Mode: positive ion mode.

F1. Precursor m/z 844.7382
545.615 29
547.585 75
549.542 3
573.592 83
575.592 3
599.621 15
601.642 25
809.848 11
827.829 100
Best ion formula, uncertain: C53H98NO6+. Eluted at 26.7 min.

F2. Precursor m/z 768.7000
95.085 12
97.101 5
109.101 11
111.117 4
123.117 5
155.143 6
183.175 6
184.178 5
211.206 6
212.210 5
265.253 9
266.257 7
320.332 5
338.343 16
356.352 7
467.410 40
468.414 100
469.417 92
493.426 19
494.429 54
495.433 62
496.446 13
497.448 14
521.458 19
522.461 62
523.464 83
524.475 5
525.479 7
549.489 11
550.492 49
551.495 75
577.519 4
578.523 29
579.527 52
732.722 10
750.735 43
By mass alone: 109.101 C8H13+, 95.085 C7H11+. Eluted at 26.6 min.

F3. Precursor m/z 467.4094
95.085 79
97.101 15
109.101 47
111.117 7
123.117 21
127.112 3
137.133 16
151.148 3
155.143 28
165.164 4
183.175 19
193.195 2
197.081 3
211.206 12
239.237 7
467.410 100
Best ion formula, uncertain: C29H55O4+. Likely class: Glycerolipids. Confidence 0.66. Eluted at 26.6 min.
Assigned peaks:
  467.410 = C29H55O4+ precursor
  239.237 = C16H31O+
  211.206 = C14H27O+
  183.175 = C12H23O+
  165.164 = C12H21+
  155.143 = C10H19O+
  137.133 = C10H17+
  123.117 = C9H15+
  111.117 = C8H15+
  109.101 = C8H13+
  97.101 = C7H13+
  95.085 = C7H11+

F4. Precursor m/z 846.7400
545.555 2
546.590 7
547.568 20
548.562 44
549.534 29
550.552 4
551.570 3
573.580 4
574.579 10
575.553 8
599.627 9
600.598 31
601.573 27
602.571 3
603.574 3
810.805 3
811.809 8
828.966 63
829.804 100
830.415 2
Best ion formula, uncertain: C53H98NO6+. The selected precursor is its M+2 isotope peak. Eluted at 26.8 min.

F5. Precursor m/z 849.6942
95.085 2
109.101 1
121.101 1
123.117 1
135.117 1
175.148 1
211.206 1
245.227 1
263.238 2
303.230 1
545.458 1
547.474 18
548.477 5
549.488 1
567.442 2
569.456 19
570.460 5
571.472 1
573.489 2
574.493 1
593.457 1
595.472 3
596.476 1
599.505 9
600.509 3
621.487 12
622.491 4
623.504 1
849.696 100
Best ion formula, uncertain: C53H94NaO6+. Eluted at 26.8 min.
Assigned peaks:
  849.696 = C53H94NaO6+ precursor
  621.487 = C39H66NaO4+
  599.505 = C39H67O4+
  547.474 = C35H63O4+
  545.458 = C35H61O4+
  303.230 = C18H32NaO2+
  263.238 = C18H31O+
  211.206 = C14H27O+
  123.117 = C9H15+
  121.101 = C9H13+
  109.101 = C8H13+
  95.085 = C7H11+

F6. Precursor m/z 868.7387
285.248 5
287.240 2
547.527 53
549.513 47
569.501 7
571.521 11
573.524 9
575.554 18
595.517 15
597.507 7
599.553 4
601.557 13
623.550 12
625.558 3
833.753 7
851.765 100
Best ion formula, uncertain: C55H98NO6+. Confidence 0.79. Eluted at 26.7 min.
Assigned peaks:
  601.557 = C40H73O3+
  597.507 = C36H69O6+
  575.554 = C42H71+
  573.524 = C38H69O3+
  547.527 = C40H67+

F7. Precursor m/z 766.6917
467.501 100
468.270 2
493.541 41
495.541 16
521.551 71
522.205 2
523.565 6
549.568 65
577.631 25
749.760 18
Ion formula C47H92NO6+; adduct and structure open. A better scan would help confirm this. Eluted at 26.6 min.

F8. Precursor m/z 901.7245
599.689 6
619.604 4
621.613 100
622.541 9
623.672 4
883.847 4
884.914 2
Ion formula C57H98NaO6+; adduct and structure open. A better scan would help confirm this. Eluted at 26.9 min.

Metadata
Mass spectrometer: LTQ Velos ETD
Method: LC-MS/MS lipidomics positive mode
Run type: pooled QC
Project: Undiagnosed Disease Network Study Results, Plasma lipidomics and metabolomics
